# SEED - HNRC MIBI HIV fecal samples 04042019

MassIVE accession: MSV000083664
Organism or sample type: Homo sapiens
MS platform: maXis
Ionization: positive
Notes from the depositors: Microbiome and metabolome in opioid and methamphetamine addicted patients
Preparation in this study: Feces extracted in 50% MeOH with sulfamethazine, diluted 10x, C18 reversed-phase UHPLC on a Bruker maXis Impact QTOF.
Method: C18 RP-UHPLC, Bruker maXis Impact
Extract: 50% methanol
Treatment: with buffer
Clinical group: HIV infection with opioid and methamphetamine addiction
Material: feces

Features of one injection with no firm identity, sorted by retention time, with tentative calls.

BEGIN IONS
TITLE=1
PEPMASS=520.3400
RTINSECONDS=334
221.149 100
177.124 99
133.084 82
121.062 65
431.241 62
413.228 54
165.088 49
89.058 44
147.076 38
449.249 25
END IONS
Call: By mass alone: 147.076 C5H11N2O3+.

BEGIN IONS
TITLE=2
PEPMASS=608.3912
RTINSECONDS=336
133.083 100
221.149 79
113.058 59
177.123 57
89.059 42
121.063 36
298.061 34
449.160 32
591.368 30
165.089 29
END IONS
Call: By mass alone: 89.059 C4H9O2+.

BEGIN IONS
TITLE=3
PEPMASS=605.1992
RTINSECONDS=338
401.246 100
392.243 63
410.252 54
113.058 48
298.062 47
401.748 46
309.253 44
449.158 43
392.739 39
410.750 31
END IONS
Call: Not annotated.

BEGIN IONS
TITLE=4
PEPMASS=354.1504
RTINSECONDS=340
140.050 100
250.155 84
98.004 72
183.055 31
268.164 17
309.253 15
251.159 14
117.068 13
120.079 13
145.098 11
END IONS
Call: By mass alone: 140.050 C10H6N+.

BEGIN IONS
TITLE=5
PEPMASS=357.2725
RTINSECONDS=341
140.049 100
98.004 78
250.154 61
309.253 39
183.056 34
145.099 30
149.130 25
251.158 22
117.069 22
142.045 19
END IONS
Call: By mass alone: 117.069 C9H9+.

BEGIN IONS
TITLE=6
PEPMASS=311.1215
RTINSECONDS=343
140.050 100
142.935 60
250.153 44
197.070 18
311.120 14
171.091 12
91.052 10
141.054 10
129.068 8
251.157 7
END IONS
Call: By mass alone: 171.091 C11H11N2+.

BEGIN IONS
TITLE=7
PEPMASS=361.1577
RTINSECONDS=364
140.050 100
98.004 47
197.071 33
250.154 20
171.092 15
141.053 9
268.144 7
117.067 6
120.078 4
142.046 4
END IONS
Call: Best ion formula, uncertain: C19H25N2O3S+.

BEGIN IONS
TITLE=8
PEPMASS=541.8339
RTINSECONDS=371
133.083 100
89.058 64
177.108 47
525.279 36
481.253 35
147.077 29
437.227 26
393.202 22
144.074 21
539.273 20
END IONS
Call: No confident match or formula.

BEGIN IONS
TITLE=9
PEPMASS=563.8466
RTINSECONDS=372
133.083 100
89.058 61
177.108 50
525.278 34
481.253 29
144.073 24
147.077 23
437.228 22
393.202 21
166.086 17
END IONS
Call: By mass alone: 166.086 C9H12NO2+.

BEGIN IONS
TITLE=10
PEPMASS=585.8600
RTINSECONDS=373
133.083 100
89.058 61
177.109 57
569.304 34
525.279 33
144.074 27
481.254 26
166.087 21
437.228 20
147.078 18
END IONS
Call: By mass alone: 166.087 C9H12NO2+.

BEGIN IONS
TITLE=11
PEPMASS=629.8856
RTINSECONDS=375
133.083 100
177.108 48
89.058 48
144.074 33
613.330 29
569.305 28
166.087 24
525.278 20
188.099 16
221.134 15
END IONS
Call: Not annotated.

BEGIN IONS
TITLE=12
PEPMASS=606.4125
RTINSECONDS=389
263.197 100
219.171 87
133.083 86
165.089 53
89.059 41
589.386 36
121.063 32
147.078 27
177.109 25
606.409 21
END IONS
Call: Losses from the precursor: NH3 to 589.386. By mass alone: 89.059 C4H9O2+.

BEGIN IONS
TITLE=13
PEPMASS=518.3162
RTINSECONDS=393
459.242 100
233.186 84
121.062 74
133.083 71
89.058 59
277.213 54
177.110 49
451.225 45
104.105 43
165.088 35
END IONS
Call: Losses from the precursor: C3H9N to 459.242.

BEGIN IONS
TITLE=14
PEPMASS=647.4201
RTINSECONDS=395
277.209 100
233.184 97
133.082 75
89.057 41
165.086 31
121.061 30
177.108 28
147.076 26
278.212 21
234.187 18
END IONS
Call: By mass alone: 147.076 C5H11N2O3+.

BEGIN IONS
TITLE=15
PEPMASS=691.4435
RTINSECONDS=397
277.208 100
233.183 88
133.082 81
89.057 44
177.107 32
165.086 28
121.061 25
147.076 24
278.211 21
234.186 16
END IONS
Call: By mass alone: 147.076 C5H11N2O3+.
